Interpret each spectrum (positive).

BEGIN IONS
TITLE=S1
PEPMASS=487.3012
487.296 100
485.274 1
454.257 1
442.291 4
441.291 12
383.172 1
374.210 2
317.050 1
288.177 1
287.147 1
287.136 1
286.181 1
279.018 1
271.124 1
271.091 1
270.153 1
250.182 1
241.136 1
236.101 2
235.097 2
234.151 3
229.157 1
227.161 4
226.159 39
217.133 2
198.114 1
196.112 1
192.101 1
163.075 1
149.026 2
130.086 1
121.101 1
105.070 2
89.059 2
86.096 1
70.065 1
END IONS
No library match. Formula: undetermined. Precursor loses CH2O2 to 441.291. Small ions: 105.070 C8H9+. Retention 29.3 min.

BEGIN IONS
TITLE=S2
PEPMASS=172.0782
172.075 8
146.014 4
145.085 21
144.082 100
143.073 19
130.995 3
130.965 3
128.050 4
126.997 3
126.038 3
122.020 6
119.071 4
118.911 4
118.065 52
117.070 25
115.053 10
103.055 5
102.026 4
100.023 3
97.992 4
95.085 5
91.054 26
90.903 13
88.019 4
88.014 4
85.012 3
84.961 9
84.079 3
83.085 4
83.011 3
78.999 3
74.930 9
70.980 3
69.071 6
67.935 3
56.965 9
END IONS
Ion formula probably C11H10NO+. Retention 29.4 min.
Annotated peaks: 91.054: C7H7+ (loss of C4H3NO); 103.055: C8H7+ (loss of C3H3NO); 115.053: C9H7+ (loss of C2H3NO); 117.070: C9H9+ (loss of C2HNO); 118.065: C8H8N+ (loss of C3H2O); 143.073: C10H9N+•; 144.082: C10H10N+ (loss of CO)

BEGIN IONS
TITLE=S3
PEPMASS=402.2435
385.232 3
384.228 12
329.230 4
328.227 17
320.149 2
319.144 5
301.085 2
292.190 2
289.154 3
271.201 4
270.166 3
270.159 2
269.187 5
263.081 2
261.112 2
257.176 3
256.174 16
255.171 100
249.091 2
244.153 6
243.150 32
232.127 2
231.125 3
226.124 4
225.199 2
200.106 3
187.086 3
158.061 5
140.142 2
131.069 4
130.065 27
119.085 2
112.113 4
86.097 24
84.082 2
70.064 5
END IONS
C22H32N3O4+; most likely C22H31N3O4 as [M+H]+. No structure assigned. Class: Carboxylic acids and derivatives. Retention 29.4 min.
Annotated peaks: 70.064: C4H8N+; 86.097: C5H12N+; 130.065: C9H8N+; 158.061: C10H8NO+; 243.150: C15H19N2O+; 255.171: C13H23N2O3+; 328.227: C21H30NO2+ (loss of CH2N2O2); 384.228: C22H30N3O3+ (loss of H2O)

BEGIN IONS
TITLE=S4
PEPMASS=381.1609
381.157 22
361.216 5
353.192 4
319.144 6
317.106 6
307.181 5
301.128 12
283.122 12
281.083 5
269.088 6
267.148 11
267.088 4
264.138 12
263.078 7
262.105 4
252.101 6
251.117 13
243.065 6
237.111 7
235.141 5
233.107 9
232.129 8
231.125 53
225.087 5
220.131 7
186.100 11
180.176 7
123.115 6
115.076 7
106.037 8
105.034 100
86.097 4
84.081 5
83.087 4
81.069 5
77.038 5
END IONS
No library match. Formula: undetermined. Small ions: 115.076 C6H11O2+, 84.081 C5H10N+, 81.069 C6H9+. Retention 29.4 min.

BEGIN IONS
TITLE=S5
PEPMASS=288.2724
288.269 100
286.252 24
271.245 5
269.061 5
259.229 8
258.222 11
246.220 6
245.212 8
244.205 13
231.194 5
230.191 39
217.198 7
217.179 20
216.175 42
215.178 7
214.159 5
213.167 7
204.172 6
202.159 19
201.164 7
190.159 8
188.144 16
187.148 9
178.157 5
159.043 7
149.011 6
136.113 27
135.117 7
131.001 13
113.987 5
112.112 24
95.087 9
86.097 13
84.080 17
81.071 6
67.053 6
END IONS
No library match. Formula candidates: C20H34N+, score 0.44. Small ions: 86.097 C5H12N+, 84.080 C5H10N+. Often a marker: 86.097 (leucine or isoleucine immonium), 84.080 (lysine or pipecolate immonium); isomers are possible. Retention 29.5 min.

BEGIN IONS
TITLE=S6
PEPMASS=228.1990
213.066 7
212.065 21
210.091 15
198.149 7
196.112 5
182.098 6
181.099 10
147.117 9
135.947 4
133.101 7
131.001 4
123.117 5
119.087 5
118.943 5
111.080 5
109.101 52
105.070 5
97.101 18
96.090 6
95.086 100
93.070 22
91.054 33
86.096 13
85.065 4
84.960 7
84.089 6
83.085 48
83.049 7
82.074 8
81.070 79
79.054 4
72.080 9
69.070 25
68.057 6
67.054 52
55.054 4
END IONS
Ion formula probably C13H26NO2+. This scan alone may not settle the call. Retention 29.5 min.
Annotated peaks: 55.054: C4H7+; 67.054: C5H7+; 69.070: C5H9+; 79.054: C6H7+; 81.070: C6H9+; 83.049: C5H7O+; 83.085: C6H11+; 85.065: C5H9O+; 91.054: C7H7+; 93.070: C7H9+; 95.086: C7H11+; 97.101: C7H13+; 105.070: C8H9+; 109.101: C8H13+; 111.080: C7H11O+; 123.117: C9H15+; 133.101: C10H13+ (loss of C3H13NO2); 147.117: C11H15+ (loss of C2H11NO2); 198.149: C11H20NO2+ (loss of C2H6)

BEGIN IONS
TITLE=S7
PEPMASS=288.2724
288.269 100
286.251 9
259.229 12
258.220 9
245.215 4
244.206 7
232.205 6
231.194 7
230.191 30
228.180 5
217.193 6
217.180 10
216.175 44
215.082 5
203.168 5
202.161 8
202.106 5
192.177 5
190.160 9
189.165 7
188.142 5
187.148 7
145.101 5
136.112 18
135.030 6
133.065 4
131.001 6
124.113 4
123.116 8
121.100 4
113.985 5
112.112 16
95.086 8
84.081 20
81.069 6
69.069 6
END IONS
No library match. Formula candidates: C20H34N+, score 0.36. Small ions: 84.081 C5H10N+, 81.069 C6H9+, 69.069 C5H9+. Often a marker: 84.081 (lysine or pipecolate immonium); isomers are possible. Retention 29.5 min.

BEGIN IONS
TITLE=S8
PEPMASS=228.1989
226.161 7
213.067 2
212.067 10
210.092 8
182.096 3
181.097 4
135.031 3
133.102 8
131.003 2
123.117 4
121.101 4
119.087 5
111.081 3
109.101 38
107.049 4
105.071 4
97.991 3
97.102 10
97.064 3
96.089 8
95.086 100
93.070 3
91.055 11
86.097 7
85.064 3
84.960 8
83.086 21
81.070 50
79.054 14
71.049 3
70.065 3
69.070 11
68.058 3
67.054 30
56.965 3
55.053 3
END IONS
Ion formula probably C13H26NO2+. Retention 29.5 min.
Annotated peaks: 67.054: C5H7+; 69.070: C5H9+; 79.054: C6H7+; 81.070: C6H9+; 83.086: C6H11+; 86.097: C5H12N+; 91.055: C7H7+; 95.086: C7H11+; 97.102: C7H13+; 109.101: C8H13+; 133.102: C10H13+ (loss of C3H13NO2)

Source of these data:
Mass spectrometer: maXis
Preparation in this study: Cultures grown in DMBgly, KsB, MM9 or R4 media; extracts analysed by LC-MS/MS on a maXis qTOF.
Run type: medium control
Medium: MM9
Project: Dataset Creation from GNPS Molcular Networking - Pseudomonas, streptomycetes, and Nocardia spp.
